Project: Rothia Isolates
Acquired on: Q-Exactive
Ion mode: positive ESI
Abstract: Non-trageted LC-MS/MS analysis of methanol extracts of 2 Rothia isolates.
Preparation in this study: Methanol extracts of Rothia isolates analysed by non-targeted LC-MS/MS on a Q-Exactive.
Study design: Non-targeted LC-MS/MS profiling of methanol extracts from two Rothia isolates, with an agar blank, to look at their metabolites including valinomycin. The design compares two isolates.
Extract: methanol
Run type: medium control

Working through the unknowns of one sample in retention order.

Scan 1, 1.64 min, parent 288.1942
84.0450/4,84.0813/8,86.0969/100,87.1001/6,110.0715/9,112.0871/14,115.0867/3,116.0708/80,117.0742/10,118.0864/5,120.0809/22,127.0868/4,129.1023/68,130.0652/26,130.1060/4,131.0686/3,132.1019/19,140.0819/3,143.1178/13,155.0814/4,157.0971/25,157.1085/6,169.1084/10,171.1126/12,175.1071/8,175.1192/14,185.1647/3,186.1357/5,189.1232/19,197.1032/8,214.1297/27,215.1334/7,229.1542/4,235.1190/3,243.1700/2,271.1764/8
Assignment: Small ions: 132.1019 C6H14NO2+, 130.0652 C9H8N+, 120.0809 C8H10N+, 118.0864 C5H12NO2+, 116.0708 C5H10NO2+, 112.0871 C5H10N3+, 110.0715 C5H8N3+, 86.0969 C5H12N+, 84.0813 C5H10N+. Commonly read as 130.0652 (indole methylene), 120.0809 (phenylalanine immonium), 86.0969 (leucine or isoleucine immonium), though other structures fit.

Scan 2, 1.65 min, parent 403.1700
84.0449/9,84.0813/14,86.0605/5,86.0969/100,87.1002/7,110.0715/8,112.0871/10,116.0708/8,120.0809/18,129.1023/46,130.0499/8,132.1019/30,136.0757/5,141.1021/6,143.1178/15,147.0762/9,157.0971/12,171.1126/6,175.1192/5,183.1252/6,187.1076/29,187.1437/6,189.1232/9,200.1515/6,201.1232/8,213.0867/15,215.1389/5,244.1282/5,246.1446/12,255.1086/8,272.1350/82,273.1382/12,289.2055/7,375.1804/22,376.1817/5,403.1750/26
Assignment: Small ions: 171.1126 C8H15N2O2+, 157.0971 C7H13N2O2+, 147.0762 C5H11N2O3+, 143.1178 C7H15N2O+, 141.1021 C7H13N2O+, 132.1019 C6H14NO2+, 130.0499 C5H8NO3+, 129.1023 C6H13N2O+, 120.0809 C8H10N+, 116.0708 C5H10NO2+, 112.0871 C5H10N3+, 110.0715 C5H8N3+, 86.0969 C5H12N+, 86.0605 C4H8NO+, 84.0813 C5H10N+, 84.0449 C4H6NO+. Commonly read as 120.0809 (phenylalanine immonium), 86.0969 (leucine or isoleucine immonium), though other structures fit.

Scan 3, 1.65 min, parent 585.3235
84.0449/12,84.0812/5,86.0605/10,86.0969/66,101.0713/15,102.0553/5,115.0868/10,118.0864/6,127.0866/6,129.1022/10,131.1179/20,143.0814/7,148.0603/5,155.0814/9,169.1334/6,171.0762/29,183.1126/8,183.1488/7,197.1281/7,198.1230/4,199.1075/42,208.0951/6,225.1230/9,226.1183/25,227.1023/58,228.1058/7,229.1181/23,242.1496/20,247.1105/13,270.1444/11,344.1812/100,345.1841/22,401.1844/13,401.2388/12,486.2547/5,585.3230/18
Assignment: Ion C26H45N6O9+, likely [M+H]+ of C26H44N6O9; structure open. Confidence 0.75.
Assigned peaks: 84.0449 = C4H6NO+ | 84.0812 = C5H10N+ | 86.0605 = C4H8NO+ | 86.0969 = C5H12N+ | 101.0713 = C4H9N2O+ | 102.0553 = C4H8NO2+ | 115.0868 = C5H11N2O+ | 118.0864 = C5H12NO2+ | 127.0866 = C6H11N2O+ | 129.1022 = C6H13N2O+ | 131.1179 = C6H15N2O+ | 143.0814 = C6H11N2O2+ | 148.0603 = C5H10NO4+ | 155.0814 = C7H11N2O2+ | 169.1334 = C9H17N2O+ | 171.0762 = C7H11N2O3+ | 183.1126 = C9H15N2O2+ | 183.1488 = C10H19N2O+ | 197.1281 = C10H17N2O2+ | 198.1230 = C9H16N3O2+ | 199.1075 = C9H15N2O3+ | 225.1230 = C11H17N2O3+ | 226.1183 = C10H16N3O3+ | 227.1023 = C10H15N2O4+ | 229.1181 = C10H17N2O4+ | 242.1496 = C11H20N3O3+ | 247.1105 = C16H13N3+• | 270.1444 = C12H20N3O4+ | 344.1812 = C15H26N3O6+ | 401.2388 = C18H33N4O6+ (loss of C8H12N2O3) | 486.2547 = C21H36N5O8+ (loss of C5H9NO) | 585.3230 = C26H45N6O9+ precursor
